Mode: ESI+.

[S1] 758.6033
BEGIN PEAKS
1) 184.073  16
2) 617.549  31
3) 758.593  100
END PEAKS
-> Best ion formula, uncertain: C43H85NO7P+. Observed at 7.1 min.
Peak assignments: 184.073 = C5H15NO4P+; 617.549 = C40H73O4+

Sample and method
Source: Homo sapiens
Material: cultured cells
Strain: GSC 8-11
Genotype: ACADM knockdown (shACADM4)
Project: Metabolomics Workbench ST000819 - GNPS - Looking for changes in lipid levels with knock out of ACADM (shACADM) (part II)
